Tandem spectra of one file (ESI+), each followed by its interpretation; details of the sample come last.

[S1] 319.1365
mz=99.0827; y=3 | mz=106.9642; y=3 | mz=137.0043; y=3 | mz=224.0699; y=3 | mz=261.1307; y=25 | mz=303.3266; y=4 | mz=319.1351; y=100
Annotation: Tentative composition C12H24NaO8+. RT = 2.2 min.
Fragment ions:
m/z 261.1307 C10H22NaO6+ (C2H2O2 lost)
m/z 319.1351 precursor

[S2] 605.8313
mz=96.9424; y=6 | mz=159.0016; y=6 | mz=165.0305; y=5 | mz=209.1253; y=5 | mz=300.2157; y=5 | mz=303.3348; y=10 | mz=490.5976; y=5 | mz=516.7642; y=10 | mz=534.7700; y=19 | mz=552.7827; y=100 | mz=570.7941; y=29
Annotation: Likely inorganic or metal-containing ion. RT = 0.6 min

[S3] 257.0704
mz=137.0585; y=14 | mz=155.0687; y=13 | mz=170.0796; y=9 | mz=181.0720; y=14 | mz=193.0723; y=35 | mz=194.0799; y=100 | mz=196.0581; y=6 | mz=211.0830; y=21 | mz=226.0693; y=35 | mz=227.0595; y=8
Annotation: [M+H]+ of C9H12N4O3S, probably 1,3-dimethyl-7-(methylsulfinylmethyl)purine-2,6-dione, Cn1c(=O)c2c(ncn2C[S+](C)[O-])n(C)c1=O. RT = 2.0 min.
Fragment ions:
m/z 137.0585 C6H7N3O+•
m/z 155.0687 C6H9N3O2+•
m/z 181.0720 C7H9N4O2+ (*n1cnc2c1c(=O)n(C)c(=O)n2C)
m/z 193.0723 C8H9N4O2+ (*Cn1cnc2c1c(=O)n(C)c(=O)n2C)
m/z 194.0799 C8H10N4O2+•
m/z 211.0830 C8H11N4O3+ (CH2S lost)
m/z 227.0595 C8H11N4O2S+ (CH2O lost)
Ranked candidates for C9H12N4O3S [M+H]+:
1,3-dimethyl-7-(methylsulfinylmethyl)purine-2,6-dione, Cn1c(=O)c2c(ncn2C[S+](C)[O-])n(C)c1=O: 0.73
something else: 0.27

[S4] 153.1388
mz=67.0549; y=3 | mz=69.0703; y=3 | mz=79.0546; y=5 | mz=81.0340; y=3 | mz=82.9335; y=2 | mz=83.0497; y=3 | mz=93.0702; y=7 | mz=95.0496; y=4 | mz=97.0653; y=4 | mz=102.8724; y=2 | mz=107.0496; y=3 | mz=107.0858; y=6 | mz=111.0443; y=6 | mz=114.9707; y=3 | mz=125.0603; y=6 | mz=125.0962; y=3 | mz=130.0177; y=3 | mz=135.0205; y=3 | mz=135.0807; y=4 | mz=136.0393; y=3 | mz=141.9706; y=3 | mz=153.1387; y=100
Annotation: Tentative composition C9H17N2+. A better scan would help confirm this. RT = 0.7 min

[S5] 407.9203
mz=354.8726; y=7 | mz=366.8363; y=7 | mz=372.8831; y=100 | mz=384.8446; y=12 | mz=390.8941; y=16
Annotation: Losses from the precursor: NH3 to 390.8941, H2O + NH3 to 372.8831. RT = 0.6 min

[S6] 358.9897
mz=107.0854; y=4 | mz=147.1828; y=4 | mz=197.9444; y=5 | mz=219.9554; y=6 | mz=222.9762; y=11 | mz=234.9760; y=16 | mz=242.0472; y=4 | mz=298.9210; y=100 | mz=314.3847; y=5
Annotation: Likely inorganic or metal-containing ion. RT = 2.9 min

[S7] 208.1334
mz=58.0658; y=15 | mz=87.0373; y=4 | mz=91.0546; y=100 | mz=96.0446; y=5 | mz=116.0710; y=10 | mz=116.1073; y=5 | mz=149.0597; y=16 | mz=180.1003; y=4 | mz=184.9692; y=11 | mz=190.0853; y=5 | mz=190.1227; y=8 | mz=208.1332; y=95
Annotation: Ion C12H18NO2+, likely [M]+ of C12H18NO2; structure open. RT = 0.7 min.
Fragment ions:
m/z 58.0658 C3H8N+ (C9H10O2 lost)
m/z 91.0546 C7H7+ (C5H11NO2 lost)
m/z 96.0446 C5H6NO+ (C7H12O lost)
m/z 116.0710 C5H10NO2+ (C7H8 lost)
m/z 116.1073 C6H14NO+ (C6H4O lost)
m/z 149.0597 C9H9O2+ (C3H9N lost)
m/z 190.1227 C12H16NO+ (H2O lost)
m/z 208.1332 precursor
Ranked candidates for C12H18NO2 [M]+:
CC(=O)OC[N+](C)(C)Cc1ccccc1 (in silico): 0.18
something else: 0.82

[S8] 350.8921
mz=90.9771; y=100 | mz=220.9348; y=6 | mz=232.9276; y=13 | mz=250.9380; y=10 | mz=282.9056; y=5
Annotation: Likely inorganic or metal-containing ion. RT = 0.6 min

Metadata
Source given for the study: environmental samples
Instrument: Q Exactive HF
Preparation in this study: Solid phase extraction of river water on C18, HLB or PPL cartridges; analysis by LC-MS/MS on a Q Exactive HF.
Extract: C18 solid phase extraction
Material: river water dissolved organic matter
Data set: Optimization of Solid Phase Extraction for non-targeted LC-MS/MS analysis of river dissolved organic matter
MassIVE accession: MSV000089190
